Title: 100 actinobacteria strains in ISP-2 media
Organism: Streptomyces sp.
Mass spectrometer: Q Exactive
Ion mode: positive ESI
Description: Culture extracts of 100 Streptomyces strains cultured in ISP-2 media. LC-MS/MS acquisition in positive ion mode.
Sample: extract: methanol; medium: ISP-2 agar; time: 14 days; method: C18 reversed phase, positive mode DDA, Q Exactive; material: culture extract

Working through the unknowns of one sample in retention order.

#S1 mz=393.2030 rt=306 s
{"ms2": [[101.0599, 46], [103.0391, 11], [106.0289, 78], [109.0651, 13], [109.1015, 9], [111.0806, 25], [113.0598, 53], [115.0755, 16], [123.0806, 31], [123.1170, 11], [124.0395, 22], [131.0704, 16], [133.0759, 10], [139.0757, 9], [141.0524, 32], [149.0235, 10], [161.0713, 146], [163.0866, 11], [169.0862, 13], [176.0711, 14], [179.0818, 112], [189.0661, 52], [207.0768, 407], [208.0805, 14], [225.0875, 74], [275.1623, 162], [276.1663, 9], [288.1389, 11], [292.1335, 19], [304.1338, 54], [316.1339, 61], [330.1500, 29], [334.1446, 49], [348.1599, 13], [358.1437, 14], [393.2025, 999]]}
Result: Ion formula probably C23H30NaO4+. This ion alone may not settle the call.

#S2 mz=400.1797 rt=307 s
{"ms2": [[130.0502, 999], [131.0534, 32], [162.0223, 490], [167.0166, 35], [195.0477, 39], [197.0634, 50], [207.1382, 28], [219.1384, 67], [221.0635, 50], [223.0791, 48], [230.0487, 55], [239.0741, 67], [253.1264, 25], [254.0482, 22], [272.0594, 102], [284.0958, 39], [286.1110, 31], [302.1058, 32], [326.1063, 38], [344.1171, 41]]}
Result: Ion formula probably C19H30NO6S+. Likely class: Carboxylic acids and derivatives. (p = 0.88).
Assigned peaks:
- 344.1171 C15H22NO6S+ (C4H8 lost)
- 272.0594 C11H14NO5S+
- 239.0741 C12H15O3S+
- 230.0487 C9H12NO4S+
- 223.0791 C12H15O2S+
- 221.0635 C12H13O2S+
- 219.1384 C14H19O2+
- 197.0634 C10H13O2S+
- 162.0223 C5H8NO3S+
- 130.0502 C5H8NO3+

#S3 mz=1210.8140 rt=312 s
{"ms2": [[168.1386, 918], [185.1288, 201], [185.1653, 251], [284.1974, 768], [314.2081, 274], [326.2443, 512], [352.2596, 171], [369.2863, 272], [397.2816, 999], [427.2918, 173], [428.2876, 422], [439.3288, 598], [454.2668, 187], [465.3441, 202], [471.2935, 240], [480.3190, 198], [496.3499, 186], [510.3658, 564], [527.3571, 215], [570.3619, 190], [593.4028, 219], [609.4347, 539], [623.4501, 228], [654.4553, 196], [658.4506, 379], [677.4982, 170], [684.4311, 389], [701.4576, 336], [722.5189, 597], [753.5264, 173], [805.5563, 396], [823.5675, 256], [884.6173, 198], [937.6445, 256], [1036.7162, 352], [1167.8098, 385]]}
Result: Ion formula probably C61H109N11NaO12+. (p = 0.60).
Assigned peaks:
- 1167.8098 C60H108N10NaO11+ (HNCO lost)
- 185.1653 C10H21N2O+
- 185.1288 C9H17N2O2+
- 168.1386 C10H18NO+
Structure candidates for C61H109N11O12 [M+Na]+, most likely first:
- 14% Cyclosporin B, CC=CCC(C)C(O)C1C(=O)NC(C)C(=O)N(C)CC(=O)N(C)C(CC(C)C)C(=O)NC(C(C)C)C(=O)N(C)C(CC(C)C)C(=O)NC(C)C(=O)NC(C)C(=O)N(C)C(CC(C)C)C(=O)N(C)C(CC(C)C)C(=O)N(C)C(C(C)C)C(=O)N1C
- 8% Cyclosporin E, CC=CCC(C)C(O)C1C(=O)NC(CC)C(=O)N(C)CC(=O)N(C)C(CC(C)C)C(=O)NC(C(C)C)C(=O)N(C)C(CC(C)C)C(=O)NC(C)C(=O)NC(C)C(=O)N(C)C(CC(C)C)C(=O)N(C)C(CC(C)C)C(=O)NC(C(C)C)C(=O)N1C
- 6% cyclosporin A metabolite M21, CC=CCC(C)C(O)C1C(=O)NC(CC)C(=O)N(C)CC(=O)NC(CC(C)C)C(=O)NC(C(C)C)C(=O)N(C)C(CC(C)C)C(=O)NC(C)C(=O)NC(C)C(=O)N(C)C(CC(C)C)C(=O)N(C)C(CC(C)C)C(=O)N(C)C(C(C)C)C(=O)N1C
- 4% CC=CCC(C)C(O)C1C(=O)NC(CC)C(=O)N(C)CC(=O)N(C)C(CC(C)C)C(=O)NC(CC)C(=O)N(C)C(CC(C)C)C(=O)NC(C)C(=O)NC(C)C(=O)N(C)C(CC(C)C)C(=O)N(C)C(CC(C)C)C(=O)N(C)C(C(C)C)C(=O)N1C
- 68% other

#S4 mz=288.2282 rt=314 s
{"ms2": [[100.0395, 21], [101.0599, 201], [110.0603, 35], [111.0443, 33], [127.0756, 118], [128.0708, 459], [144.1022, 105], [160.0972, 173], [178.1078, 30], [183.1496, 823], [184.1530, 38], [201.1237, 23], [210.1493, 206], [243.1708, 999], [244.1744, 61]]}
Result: Tentative formulas, best first: C14H30N3O3+, score 0.43. Precursor loses C2H7N to 243.1708. Small ions: 160.0972 C7H14NO3+, 144.1022 C7H14NO2+, 128.0708 C6H10NO2+, 127.0756 C7H11O2+, 101.0599 C5H9O2+.

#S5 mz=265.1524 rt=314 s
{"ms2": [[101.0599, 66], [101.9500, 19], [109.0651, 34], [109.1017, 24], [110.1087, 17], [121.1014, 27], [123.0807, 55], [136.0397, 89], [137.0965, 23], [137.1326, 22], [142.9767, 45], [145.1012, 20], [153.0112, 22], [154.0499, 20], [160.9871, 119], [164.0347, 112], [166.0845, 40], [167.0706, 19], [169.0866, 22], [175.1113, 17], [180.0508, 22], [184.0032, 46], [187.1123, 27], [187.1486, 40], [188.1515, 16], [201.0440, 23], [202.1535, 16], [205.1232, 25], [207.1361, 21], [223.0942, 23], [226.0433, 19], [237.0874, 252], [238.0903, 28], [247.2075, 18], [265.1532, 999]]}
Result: Small ions: 169.0866 C9H13O3+, 137.1326 C10H17+, 137.0965 C9H13O+, 123.0807 C8H11O+, 121.1014 C9H13+, 109.1017 C8H13+, 109.0651 C7H9O+, 101.0599 C5H9O2+.

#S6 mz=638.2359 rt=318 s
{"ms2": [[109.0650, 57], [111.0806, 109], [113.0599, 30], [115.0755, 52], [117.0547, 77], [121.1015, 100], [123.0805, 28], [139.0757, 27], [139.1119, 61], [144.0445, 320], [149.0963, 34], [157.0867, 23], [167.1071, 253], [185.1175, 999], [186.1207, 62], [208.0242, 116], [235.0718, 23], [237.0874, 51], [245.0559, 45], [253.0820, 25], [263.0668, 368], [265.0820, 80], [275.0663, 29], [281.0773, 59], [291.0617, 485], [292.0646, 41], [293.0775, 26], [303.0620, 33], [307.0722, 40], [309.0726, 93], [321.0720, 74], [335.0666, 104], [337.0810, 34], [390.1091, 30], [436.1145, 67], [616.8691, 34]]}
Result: Small ions: 139.1119 C9H15O+, 121.1015 C9H13+, 117.0547 C5H9O3+, 115.0755 C6H11O2+, 111.0806 C7H11O+, 109.0650 C7H9O+.

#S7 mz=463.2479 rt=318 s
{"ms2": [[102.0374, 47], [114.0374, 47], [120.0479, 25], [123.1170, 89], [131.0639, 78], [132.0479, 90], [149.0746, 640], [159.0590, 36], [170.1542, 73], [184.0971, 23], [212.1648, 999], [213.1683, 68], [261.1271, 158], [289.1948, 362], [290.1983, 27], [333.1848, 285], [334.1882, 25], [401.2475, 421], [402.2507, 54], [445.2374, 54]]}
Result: Tentative formulas, best first: C21H39N2O7S+, score 0.38. Small ions: 170.1542 C10H20NO+, 123.1170 C9H15+.

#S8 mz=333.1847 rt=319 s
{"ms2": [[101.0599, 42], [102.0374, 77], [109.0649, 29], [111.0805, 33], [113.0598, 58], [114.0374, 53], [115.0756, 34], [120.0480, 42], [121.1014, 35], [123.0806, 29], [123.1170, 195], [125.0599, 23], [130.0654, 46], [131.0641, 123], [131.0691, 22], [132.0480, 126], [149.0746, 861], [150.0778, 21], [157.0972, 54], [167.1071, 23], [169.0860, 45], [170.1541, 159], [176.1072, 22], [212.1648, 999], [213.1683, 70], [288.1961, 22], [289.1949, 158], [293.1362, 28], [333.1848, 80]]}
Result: Tentative formulas, best first: C15H29N2O4S+, score 0.88. If right, neutral C15H28N2O4S, [M+H]+. Under C15H29N2O4S+: fragments: 289.1949 C14H29N2O2S+, 212.1648 C12H22NO2+, 170.1541 C10H20NO+, 169.0860 C9H13O3+, 157.0972 C7H13N2O2+, 149.0746 C5H13N2OS+, 132.0480 C5H10NOS+, 131.0641 C5H11N2S+, 130.0654 C9H8N+, 123.1170 C9H15+, 120.0480 C4H10NOS+, 114.0374 C5H8NS+, 113.0598 C6H9O2+, 102.0374 C4H8NS+, 101.0599 C5H9O2+. Precursor loses CO2 to 289.1949.

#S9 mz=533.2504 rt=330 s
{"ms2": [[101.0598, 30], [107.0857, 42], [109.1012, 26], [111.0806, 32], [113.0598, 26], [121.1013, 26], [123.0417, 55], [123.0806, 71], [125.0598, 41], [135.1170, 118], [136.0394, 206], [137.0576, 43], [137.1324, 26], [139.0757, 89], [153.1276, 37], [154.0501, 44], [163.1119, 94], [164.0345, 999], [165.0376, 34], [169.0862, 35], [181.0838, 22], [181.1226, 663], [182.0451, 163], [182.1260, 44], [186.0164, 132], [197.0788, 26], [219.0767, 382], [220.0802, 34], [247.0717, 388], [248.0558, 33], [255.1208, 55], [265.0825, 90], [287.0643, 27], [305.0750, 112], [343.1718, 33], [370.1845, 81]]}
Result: Ion formula probably C27H37N2O9+. (p = 0.65).
Assigned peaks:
- 370.1845 C18H28NO7+
- 305.0750 C11H15NO9+•
- 265.0825 C12H13N2O5+
- 247.0717 C12H11N2O4+
- 219.0767 C11H11N2O3+
- 186.0164 C7H6O6+•
- 182.0451 C8H8NO4+
- 181.1226 C11H17O2+
- 164.0345 C8H6NO3+
- 163.1119 C11H15O+
- 154.0501 C7H8NO3+
- 139.0757 C8H11O2+
- 136.0394 C7H6NO2+
- 135.1170 C10H15+
- 125.0598 C7H9O2+
- 123.0806 C8H11O+
- 107.0857 C8H11+

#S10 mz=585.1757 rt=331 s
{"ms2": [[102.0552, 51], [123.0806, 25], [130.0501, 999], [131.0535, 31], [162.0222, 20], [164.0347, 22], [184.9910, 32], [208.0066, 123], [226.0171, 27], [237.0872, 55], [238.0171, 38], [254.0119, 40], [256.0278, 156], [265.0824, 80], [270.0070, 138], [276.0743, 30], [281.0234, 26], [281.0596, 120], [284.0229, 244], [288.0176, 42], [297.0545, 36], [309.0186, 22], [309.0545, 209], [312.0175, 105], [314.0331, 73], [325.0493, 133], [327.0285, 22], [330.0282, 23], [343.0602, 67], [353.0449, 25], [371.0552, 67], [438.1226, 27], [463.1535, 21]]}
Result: Small ions: 130.0501 C5H8NO3+, 102.0552 C4H8NO2+.

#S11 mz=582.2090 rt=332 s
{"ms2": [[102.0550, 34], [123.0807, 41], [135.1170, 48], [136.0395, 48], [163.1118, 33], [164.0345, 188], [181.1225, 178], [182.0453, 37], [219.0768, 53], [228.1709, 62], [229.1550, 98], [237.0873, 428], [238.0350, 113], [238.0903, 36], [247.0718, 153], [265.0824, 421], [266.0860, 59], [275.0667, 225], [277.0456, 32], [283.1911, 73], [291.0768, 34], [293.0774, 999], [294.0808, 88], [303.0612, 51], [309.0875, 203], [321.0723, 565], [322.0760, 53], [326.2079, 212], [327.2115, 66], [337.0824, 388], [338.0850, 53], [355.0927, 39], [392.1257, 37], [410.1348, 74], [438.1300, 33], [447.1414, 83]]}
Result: Ion formula probably C29H32N3O10+. (p = 0.60).
Assigned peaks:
- 410.1348 C21H20N3O6+
- 337.0824 C18H13N2O5+
- 321.0723 C14H13N2O7+
- 309.0875 C17H13N2O4+
- 303.0612 C14H11N2O6+
- 293.0774 C13H13N2O6+
- 275.0667 C13H11N2O5+
- 265.0824 C12H13N2O5+
- 247.0718 C12H11N2O4+
- 238.0350 C10H8NO6+
- 237.0873 C11H13N2O4+
- 229.1550 C11H21N2O3+
- 228.1709 C11H22N3O2+
- 219.0768 C11H11N2O3+
- 181.1225 C11H17O2+
- 164.0345 C8H6NO3+
- 136.0395 C7H6NO2+
- 135.1170 C10H15+
- 123.0807 C8H11O+

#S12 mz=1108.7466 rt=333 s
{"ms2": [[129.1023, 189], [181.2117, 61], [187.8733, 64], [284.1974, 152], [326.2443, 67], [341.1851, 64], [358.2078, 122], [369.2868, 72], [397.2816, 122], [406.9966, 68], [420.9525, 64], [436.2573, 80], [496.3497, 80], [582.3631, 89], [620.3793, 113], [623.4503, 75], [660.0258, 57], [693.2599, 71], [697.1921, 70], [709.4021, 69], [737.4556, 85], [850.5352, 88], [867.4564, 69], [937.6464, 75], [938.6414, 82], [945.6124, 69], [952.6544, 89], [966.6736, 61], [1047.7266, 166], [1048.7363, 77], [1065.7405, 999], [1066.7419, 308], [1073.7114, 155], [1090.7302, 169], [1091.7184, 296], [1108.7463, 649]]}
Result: Precursor loses NH3 to 1091.7184, H2O + NH3 to 1073.7114, HNCO to 1065.7405. Small ions: 129.1023 C6H13N2O+.

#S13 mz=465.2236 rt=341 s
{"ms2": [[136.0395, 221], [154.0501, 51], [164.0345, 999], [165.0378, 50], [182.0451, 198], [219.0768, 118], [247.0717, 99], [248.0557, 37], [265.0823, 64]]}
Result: C23H33N2O8+; most likely C23H32N2O8 as [M+H]+. No structure assigned. (p = 0.85).
Assigned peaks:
- 265.0823 C12H13N2O5+
- 247.0717 C12H11N2O4+
- 219.0768 C11H11N2O3+
- 182.0451 C8H8NO4+
- 164.0345 C8H6NO3+
- 154.0501 C7H8NO3+
- 136.0395 C7H6NO2+
Structure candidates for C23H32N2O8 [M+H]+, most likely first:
- 5% Kitamycin B, CC(C)CCCC1C(=O)OC(C)C(NC(=O)c2cccc(NC=O)c2O)C(=O)OC(C)C1O
- 5% Kitamycin A, CCCCCCC1C(=O)OC(C)C(NC(=O)c2cccc(NC=O)c2O)C(=O)OC(C)C1O
- 90% other

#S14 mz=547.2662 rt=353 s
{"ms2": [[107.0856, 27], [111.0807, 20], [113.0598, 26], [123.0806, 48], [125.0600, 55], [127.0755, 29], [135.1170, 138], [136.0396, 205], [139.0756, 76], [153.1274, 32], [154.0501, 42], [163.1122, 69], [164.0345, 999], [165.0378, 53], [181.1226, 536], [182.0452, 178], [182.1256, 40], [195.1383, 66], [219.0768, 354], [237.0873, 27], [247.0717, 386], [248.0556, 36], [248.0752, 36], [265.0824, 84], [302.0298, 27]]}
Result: Ion formula probably C28H39N2O9+. Likely class: Benzene and substituted derivatives. (p = 0.89).
Assigned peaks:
- 265.0824 C12H13N2O5+
- 247.0717 C12H11N2O4+
- 219.0768 C11H11N2O3+
- 195.1383 C12H19O2+
- 182.0452 C8H8NO4+
- 181.1226 C11H17O2+
- 164.0345 C8H6NO3+
- 163.1122 C11H15O+
- 154.0501 C7H8NO3+
- 139.0756 C8H11O2+
- 136.0396 C7H6NO2+
- 135.1170 C10H15+
- 125.0600 C7H9O2+
- 123.0806 C8H11O+

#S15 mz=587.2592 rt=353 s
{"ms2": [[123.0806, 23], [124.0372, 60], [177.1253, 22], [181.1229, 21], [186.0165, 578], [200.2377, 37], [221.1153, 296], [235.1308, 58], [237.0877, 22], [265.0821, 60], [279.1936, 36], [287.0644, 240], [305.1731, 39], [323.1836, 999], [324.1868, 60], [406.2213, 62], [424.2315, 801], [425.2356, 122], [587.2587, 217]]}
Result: C28H40N2NaO10+; most likely C28H40N2O10 as [M+Na]+. No structure assigned. (p = 0.88).
Assigned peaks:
- 587.2587 C28H40N2NaO10+ (precursor)
- 287.0644 C12H12N2NaO5+
- 235.1308 C12H20NaO3+
- 221.1153 C11H18NaO3+
- 186.0165 C8H5NNaO3+
- 124.0372 C4H7NNaO2+
